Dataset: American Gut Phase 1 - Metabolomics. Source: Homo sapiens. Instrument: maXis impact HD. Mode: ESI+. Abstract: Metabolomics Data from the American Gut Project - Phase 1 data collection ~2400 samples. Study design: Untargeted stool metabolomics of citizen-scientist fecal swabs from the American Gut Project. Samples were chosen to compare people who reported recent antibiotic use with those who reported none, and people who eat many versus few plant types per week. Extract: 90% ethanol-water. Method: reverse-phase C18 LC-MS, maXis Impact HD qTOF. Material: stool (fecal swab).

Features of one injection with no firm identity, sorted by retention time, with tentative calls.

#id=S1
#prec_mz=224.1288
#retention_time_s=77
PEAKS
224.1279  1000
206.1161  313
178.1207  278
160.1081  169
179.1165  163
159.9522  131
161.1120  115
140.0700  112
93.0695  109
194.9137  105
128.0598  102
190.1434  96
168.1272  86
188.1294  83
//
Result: Tentative composition C12H18NO3+. This scan alone may not settle the call.

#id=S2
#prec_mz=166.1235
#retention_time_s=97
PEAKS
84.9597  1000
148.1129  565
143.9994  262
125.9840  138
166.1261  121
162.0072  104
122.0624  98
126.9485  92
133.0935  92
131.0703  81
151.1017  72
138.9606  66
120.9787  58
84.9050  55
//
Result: The ion is C10H16NO+. Some main peaks are unassigned, so the spectrum may be mixed.

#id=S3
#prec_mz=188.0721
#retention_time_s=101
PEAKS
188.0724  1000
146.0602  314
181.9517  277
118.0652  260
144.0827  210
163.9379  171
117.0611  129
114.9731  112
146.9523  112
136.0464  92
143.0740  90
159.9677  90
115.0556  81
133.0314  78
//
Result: Neutral losses: CO2 to 144.0827. Small ions: 118.0652 C8H8N+.

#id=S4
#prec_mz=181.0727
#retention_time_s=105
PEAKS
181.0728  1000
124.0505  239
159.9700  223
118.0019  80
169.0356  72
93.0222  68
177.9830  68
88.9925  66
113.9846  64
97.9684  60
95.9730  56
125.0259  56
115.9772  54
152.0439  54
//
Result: The ion is C7H9N4O2+. This scan alone may not settle the call.

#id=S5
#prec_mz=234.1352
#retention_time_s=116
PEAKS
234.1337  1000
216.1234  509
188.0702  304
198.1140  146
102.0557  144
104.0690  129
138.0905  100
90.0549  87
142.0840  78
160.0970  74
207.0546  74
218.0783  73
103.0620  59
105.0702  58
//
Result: Tentative composition C10H20NO5+. This scan alone may not settle the call. Estimated probability 0.90.
Ranked candidates for C10H19NO5 [M+H]+: Hopantenic acid, CC(C)(CO)C(O)C(=O)NCCCC(=O)O (0.21) | 1,3,4,5-tetrahydroxy-N-propylcyclohexane-1-carboxamide, CCCNC(=O)C1(O)CC(O)C(O)C(O)C1 (0.05) | not listed (0.74)
Assigned peaks: 90.0549: C3H8NO2+ (loss of C7H12O3) | 102.0557: C4H8NO2+ (loss of C6H12O3) | 138.0905: C8H12NO+ (loss of C2H8O4) | 160.0970: C7H14NO3+ (loss of C3H6O2) | 216.1234: C10H18NO4+ (loss of H2O) | 234.1337: C10H20NO5+ (precursor)

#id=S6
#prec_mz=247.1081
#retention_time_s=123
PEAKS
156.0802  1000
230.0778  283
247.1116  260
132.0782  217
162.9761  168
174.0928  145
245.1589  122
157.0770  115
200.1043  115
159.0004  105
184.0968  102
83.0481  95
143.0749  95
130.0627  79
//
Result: The ion is C13H15N2O3+.

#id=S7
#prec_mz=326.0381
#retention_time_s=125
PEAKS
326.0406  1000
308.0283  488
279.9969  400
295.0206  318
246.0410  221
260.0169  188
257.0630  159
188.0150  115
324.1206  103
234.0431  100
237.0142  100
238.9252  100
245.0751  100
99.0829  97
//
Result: Formula candidates: C8H13N3O9P+ (score 0.50, explains 59%). Neutral losses: H2O to 308.0283, C2H6O to 279.9969.

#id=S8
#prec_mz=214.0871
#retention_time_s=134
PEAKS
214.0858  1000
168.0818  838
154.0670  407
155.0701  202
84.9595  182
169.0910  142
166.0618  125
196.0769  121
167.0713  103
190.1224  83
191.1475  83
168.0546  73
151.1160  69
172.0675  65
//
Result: The ion is C13H12NO2+. This scan alone may not settle the call.

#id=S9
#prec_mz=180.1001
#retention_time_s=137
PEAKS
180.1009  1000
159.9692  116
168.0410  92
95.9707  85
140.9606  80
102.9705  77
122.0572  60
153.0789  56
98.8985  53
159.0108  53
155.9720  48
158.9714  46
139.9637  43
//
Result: Tentative composition C8H15NNaO2+. This scan alone may not settle the call.

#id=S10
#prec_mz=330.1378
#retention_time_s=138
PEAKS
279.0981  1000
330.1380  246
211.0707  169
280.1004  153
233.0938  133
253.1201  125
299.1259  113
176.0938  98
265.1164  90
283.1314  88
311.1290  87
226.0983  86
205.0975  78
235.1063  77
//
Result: Likely calcium adduct ion: CaC9H28N3O5S+. Estimated probability 0.58.

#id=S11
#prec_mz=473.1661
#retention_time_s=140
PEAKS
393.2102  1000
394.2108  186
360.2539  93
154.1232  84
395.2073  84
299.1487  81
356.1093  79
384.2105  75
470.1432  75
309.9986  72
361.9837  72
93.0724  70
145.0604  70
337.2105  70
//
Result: Neutral losses: SO3 to 393.2102. Small ions: 154.1232 C9H16NO+, 145.0604 C5H9N2O3+.

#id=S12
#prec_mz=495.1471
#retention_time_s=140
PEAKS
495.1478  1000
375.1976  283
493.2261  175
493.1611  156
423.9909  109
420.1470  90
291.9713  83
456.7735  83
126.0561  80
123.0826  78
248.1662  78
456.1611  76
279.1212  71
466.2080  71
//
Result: Small ions: 126.0561 C6H8NO2+.

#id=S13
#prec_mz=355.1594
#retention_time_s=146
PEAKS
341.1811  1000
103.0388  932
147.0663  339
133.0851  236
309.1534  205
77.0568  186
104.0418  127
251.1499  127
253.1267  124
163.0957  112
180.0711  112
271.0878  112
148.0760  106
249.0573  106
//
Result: Tentative composition C14H27O10+.

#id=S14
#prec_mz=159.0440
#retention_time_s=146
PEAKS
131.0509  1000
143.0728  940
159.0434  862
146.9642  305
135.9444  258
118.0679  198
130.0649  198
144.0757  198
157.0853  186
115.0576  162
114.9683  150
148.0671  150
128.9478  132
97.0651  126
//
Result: The ion is C10H7O2+.

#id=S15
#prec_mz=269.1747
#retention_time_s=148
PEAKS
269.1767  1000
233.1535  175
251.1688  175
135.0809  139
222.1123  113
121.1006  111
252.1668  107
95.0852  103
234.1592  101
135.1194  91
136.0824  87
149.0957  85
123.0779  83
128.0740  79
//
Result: The ion is C15H25O4+.
